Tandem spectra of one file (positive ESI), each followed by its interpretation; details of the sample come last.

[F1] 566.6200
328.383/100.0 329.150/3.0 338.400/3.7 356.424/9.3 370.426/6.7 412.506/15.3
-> Composition C38H80NO+; not identified further. This scan alone may not settle the call. Some main peaks are unassigned, so the spectrum may be mixed. tR 72.7 min.

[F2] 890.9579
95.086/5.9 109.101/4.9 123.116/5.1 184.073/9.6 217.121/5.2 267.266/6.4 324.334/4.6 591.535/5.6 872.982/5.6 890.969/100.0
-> Small ions: 123.116 C9H15+, 109.101 C8H13+, 95.086 C7H11+. tR 72.8 min.

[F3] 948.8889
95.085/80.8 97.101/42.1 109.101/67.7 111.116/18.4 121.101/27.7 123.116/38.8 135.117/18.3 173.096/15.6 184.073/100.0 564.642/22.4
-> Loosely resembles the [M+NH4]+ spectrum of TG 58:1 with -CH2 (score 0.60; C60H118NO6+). Small ions: 135.117 C10H15+, 123.116 C9H15+, 121.101 C9H13+, 111.116 C8H15+, 109.101 C8H13+, 97.101 C7H13+, 95.085 C7H11+. tR 72.4 min.

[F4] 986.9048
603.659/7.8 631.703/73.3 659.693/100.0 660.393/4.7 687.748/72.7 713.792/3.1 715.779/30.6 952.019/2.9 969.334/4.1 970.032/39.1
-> Best ion formula, uncertain: C63H120NO6+. tR 72.7 min.

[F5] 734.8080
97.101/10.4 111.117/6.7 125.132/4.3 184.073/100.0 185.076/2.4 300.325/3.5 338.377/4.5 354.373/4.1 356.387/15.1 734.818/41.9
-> Small ions: 111.117 C8H15+, 97.101 C7H13+. tR 72.5 min.

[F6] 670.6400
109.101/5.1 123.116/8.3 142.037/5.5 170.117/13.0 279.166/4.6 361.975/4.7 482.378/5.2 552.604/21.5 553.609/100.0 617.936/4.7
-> Likely inorganic or metal-containing ion. This scan alone may not settle the call. tR 72.6 min.

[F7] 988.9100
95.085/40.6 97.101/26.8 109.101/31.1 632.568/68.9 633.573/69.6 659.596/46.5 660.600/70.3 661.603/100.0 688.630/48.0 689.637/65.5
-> Best ion formula, uncertain: C63H120NO6+. The selected precursor is its M+2 isotope peak. tR 72.8 min.

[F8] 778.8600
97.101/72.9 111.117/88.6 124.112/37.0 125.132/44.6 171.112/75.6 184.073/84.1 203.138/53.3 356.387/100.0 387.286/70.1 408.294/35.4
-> Small ions: 125.132 C9H17+, 124.112 C8H14N+, 111.117 C8H15+, 97.101 C7H13+. tR 72.5 min.

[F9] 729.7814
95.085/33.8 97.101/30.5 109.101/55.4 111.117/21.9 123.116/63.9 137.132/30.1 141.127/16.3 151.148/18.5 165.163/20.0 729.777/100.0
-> Candidate ion formulas, none certain: C51H101O+ (score 0.50, explains 87%). The first would be C51H100O as [M+H]+. If C51H101O+: fragments: 165.163 C12H21+, 151.148 C11H19+, 141.127 C9H17O+, 137.132 C10H17+, 123.116 C9H15+, 111.117 C8H15+, 109.101 C8H13+, 97.101 C7H13+, 95.085 C7H11+. tR 72.4 min.

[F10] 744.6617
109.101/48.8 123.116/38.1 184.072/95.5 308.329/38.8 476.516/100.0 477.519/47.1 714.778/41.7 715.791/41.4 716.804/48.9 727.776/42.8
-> Small ions: 123.116 C9H15+, 109.101 C8H13+. tR 72.3 min.

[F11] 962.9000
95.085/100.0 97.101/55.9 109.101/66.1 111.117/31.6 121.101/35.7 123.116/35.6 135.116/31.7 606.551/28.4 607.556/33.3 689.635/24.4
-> Best ion formula, uncertain: C61H118NO6+. The selected precursor is its M+2 isotope peak. tR 72.8 min.

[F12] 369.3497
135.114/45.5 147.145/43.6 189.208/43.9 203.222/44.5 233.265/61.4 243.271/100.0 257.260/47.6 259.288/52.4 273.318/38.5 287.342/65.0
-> Composition C27H45+; not identified further. This scan alone may not settle the call. Some main peaks are unassigned, so the spectrum may be mixed. tR 72.7 min.

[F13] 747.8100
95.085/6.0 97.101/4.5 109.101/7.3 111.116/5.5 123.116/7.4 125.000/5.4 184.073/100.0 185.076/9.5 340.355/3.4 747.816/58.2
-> Small ions: 123.116 C9H15+, 111.116 C8H15+, 109.101 C8H13+, 95.085 C7H11+. tR 72.5 min.

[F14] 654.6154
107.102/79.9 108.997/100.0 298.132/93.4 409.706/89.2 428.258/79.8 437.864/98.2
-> Best ion formula, uncertain: C44H80NO2+. This scan alone may not settle the call. tR 72.3 min.

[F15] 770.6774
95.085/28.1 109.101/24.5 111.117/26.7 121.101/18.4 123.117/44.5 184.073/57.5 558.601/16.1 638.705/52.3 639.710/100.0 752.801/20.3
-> Small ions: 123.117 C9H15+, 121.101 C9H13+, 111.117 C8H15+, 109.101 C8H13+, 95.085 C7H11+. tR 72.4 min.

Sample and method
Organism or sample type: Homo sapiens
Instrument: LTQ Orbitrap Velos
Study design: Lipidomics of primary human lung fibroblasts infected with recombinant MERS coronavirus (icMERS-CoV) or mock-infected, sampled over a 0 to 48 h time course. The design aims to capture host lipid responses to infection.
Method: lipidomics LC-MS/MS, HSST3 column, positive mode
Treatment: mock infection (control)
Material: primary lung fibroblasts
Time: 0 h
Dataset: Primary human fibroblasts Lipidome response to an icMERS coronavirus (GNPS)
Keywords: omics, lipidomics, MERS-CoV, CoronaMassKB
